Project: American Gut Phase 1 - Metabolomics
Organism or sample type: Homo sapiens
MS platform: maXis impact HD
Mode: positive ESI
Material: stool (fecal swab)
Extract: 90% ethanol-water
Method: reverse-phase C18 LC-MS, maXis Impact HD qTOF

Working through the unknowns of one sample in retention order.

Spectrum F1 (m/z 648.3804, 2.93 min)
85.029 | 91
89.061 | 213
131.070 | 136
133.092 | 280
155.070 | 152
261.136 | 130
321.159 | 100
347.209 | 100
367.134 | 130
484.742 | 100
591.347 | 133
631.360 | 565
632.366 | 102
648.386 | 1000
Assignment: Fragments with one fitting formula: 155.070 C8H11O3+, 85.029 C4H5O2+.

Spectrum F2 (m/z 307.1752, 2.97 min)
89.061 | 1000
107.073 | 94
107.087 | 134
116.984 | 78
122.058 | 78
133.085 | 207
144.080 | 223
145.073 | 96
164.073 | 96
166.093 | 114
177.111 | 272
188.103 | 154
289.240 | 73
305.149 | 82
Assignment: Fragments with one fitting formula: 144.080 C10H10N+.

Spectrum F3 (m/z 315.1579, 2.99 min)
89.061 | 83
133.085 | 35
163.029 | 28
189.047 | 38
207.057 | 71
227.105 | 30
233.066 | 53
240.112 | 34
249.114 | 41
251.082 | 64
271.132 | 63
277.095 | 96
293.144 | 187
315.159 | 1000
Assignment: Best ion formula, uncertain: C19H23O4+. A better scan would help confirm this.

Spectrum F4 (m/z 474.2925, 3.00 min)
87.045 | 1000
89.062 | 231
133.086 | 423
147.103 | 58
177.112 | 70 (C8H17O4+)
219.124 | 170 (C13H17NO2+•)
351.206 | 75
371.219 | 58
380.228 | 60 (C17H34NO8+)
414.203 | 93
457.262 | 636 (C20H41O11+)
458.269 | 163
459.273 | 70
474.289 | 650 (C20H44NO11+ (precursor))
Assignment: Ion C20H44NO11+, likely [M+NH4]+ of C20H40O11; structure open. A better scan would help confirm this. Confidence 0.78.
Possible structures for C20H40O11 [M+NH4]+ (probability): CC(=O)OCCOCCOCCOCCOCCOCCOCCOCCOCCO (in silico) (0.16) | none of these (0.84)

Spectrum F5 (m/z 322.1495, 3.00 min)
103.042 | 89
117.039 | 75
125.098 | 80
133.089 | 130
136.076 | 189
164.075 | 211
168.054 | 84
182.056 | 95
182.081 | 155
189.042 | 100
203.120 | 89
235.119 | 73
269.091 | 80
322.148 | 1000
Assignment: Best ion formula, uncertain: C13H24NO8+. This spectrum alone may not be enough to confirm it.

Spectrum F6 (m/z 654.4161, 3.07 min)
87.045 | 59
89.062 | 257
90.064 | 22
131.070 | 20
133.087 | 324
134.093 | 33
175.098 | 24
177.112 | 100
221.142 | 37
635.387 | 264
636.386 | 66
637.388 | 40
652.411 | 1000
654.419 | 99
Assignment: Tentatively HO-PEG14-OH, OCCOCCOCCOCCOCCOCCOCCOCCOCCOCCOCCOCCOCCOCCO (C28H58O15, [M+NH4]+). The selected precursor is its M+2 isotope peak. Confidence 0.56.

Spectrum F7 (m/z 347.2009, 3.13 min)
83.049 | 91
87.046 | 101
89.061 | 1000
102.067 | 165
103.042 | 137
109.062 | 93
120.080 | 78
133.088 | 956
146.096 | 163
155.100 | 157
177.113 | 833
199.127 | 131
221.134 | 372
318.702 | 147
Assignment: Fragments with one fitting formula: 146.096 C10H12N+, 120.080 C8H10N+.

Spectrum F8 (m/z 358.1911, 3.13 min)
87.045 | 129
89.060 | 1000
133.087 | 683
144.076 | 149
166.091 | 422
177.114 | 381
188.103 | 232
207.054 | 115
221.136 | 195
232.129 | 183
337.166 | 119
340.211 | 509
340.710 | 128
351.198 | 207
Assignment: Fragments with one fitting formula: 144.076 C5H10N3O2+, 89.060 C4H9O2+.

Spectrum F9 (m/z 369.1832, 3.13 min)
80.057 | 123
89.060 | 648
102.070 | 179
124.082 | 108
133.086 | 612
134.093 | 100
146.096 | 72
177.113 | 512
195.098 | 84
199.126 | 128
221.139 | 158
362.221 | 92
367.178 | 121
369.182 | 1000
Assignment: Best ion formula, uncertain: C21H25N2O4+. A better scan would help confirm this.

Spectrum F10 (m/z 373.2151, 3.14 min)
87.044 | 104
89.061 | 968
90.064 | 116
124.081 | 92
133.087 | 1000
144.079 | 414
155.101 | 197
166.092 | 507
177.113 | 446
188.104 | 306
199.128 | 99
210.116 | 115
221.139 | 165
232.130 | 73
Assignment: Reads as magnesium adduct ion (MgC11H33N4O8+). Confidence 0.58.

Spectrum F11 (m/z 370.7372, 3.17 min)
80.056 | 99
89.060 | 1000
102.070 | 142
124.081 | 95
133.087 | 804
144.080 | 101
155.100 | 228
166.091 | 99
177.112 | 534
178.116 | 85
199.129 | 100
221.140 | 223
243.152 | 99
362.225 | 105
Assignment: Fragments with one fitting formula: 144.080 C10H10N+, 89.060 C4H9O2+.

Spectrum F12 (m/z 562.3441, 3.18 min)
87.045 | 559 (C4H7O2+)
89.061 | 142
133.089 | 194
175.098 | 30
177.110 | 77
219.124 | 105 (C13H17NO2+•)
263.145 | 63
545.318 | 546 (C24H49O13+)
546.323 | 86
547.326 | 44
555.293 | 34
556.300 | 34
560.273 | 40
562.343 | 1000 (C24H52NO13+ (precursor))
Assignment: Best ion formula, uncertain: C24H52NO13+. A better scan would help confirm this. Confidence 0.79.

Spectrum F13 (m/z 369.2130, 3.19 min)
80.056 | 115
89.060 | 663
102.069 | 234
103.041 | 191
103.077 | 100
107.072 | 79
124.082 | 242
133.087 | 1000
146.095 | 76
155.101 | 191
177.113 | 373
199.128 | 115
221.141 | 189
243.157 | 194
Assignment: Reads as magnesium adduct ion (MgC15H36NO5Cl+). Confidence 0.52.

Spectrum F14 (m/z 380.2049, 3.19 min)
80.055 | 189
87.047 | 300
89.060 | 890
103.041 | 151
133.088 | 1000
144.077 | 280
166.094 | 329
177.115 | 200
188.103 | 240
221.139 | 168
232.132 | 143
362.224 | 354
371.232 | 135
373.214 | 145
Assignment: Reads as magnesium adduct ion (MgC17H30N3O5+). Confidence 0.62.

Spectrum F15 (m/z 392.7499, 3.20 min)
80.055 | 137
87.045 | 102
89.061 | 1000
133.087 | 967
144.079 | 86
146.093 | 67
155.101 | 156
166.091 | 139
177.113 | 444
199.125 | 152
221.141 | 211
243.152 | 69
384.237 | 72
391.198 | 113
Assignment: Fragments with one fitting formula: 87.045 C4H7O2+.
